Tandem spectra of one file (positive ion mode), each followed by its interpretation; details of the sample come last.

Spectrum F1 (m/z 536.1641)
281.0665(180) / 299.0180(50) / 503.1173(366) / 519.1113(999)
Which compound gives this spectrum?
Reads as siloxane background ion. A better scan would help confirm this. RT 18.8 min.

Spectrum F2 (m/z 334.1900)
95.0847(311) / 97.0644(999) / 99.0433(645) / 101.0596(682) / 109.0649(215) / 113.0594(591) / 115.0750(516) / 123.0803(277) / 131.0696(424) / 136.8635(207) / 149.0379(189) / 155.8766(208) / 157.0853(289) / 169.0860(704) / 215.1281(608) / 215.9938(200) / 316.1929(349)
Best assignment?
No confident formula. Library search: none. RT 19.0 min.

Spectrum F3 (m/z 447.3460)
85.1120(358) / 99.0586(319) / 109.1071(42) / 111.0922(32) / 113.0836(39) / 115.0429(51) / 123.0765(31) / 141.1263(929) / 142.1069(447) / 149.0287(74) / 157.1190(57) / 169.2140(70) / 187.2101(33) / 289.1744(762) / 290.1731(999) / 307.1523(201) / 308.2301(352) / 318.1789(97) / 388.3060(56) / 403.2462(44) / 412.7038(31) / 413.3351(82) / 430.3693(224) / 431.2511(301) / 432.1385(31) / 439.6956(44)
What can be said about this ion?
Best ion formula, uncertain: C28H47O4+. Some main peaks are unassigned, so the spectrum may be mixed. RT 19.4 min.

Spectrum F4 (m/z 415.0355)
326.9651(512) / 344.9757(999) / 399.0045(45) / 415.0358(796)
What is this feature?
Reads as inorganic or metal-containing ion. RT 18.7 min.

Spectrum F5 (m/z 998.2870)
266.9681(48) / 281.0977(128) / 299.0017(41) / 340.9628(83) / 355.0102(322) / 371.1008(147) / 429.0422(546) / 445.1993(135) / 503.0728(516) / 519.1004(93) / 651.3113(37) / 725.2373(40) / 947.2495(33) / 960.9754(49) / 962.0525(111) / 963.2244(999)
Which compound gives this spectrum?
Reads as siloxane background ion. A better scan would help confirm this. RT 19.1 min.

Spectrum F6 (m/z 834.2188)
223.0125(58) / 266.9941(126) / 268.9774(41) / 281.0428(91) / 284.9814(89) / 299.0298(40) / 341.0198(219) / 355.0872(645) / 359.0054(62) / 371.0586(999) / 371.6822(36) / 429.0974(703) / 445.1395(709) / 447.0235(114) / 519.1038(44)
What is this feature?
Reads as siloxane background ion. A better scan would help confirm this. RT 19.6 min.

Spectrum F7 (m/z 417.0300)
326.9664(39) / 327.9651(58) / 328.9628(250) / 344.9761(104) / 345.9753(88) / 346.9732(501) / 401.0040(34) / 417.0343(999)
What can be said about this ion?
Reads as inorganic or metal-containing ion. RT 18.8 min.

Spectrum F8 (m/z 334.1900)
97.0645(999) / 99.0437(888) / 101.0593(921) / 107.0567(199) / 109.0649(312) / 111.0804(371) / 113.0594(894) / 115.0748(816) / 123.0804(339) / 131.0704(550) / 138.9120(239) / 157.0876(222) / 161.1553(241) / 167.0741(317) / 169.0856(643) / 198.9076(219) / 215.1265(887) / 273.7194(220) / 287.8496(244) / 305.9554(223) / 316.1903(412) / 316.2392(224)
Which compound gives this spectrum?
No confident formula. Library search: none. RT 19.2 min.

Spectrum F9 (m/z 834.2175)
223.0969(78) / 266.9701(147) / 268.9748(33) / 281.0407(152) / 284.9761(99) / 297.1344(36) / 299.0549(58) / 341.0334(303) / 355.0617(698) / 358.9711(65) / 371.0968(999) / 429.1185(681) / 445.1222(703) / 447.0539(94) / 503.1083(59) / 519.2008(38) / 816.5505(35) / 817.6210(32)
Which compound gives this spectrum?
Reads as siloxane background ion. A better scan would help confirm this. RT 19.3 min.

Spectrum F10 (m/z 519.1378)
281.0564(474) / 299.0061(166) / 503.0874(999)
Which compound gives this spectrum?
Reads as siloxane background ion. A better scan would help confirm this. RT 18.7 min.

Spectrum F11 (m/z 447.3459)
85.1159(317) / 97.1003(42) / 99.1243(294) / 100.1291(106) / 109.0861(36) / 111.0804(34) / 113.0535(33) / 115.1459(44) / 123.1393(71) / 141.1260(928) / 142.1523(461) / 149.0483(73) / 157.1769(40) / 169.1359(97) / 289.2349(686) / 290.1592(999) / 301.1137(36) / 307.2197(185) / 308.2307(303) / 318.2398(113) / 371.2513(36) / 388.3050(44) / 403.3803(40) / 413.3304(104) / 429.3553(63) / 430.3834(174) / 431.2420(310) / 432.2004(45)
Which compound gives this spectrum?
Best ion formula, uncertain: C28H47O4+. Some main peaks are unassigned, so the spectrum may be mixed. RT 19.2 min.

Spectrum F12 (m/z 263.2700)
104.9921(96) / 132.1382(999) C7H18NO+ loss of C7H17NO / 245.1531(31)
Which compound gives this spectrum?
Best ion formula, uncertain: C14H35N2O2+. RT 19.4 min.

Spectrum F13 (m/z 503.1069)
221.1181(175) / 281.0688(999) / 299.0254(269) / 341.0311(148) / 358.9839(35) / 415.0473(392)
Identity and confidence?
Reads as siloxane background ion. A better scan would help confirm this. RT 18.7 min.

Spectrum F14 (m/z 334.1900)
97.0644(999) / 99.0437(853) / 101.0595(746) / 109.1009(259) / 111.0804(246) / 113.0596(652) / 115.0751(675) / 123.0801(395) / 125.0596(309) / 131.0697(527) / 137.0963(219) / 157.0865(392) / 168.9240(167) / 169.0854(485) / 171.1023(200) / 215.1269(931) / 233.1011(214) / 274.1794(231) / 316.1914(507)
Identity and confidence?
Fragments with one fitting formula: 157.0865 C8H13O3+, 109.1009 C8H13+. No confident formula. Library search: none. RT 19.4 min.

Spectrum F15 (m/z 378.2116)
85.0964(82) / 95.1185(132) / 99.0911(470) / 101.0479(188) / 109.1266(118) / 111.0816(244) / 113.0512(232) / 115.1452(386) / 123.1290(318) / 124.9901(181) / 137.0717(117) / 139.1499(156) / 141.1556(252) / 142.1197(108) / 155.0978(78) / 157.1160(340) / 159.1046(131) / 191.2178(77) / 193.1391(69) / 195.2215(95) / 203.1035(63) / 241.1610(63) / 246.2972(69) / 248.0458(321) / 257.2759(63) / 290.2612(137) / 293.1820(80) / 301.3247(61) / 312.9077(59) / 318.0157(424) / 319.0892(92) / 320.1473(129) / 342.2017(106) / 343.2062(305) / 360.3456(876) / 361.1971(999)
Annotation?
Fragments with one fitting formula: 111.0816 C7H11O+, 99.0911 C5H11N2+. No confident formula. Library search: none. RT 19.0 min.

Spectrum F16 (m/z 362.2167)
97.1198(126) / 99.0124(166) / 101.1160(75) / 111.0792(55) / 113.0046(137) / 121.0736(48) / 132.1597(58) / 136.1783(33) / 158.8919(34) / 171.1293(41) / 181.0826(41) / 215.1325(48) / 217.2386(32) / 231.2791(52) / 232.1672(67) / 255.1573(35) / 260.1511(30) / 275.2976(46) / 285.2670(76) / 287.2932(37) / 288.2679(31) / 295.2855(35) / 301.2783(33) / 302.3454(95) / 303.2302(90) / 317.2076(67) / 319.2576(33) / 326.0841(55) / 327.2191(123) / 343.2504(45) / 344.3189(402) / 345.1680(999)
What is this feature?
Ion formula C17H32NO7+; adduct and structure open. A better scan would help confirm this. RT 19.2 min.

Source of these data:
Acquired on: LTQ Velos ETD
Run details: run type: blank; method: LC-MS/MS lipidomics, positive mode
Study: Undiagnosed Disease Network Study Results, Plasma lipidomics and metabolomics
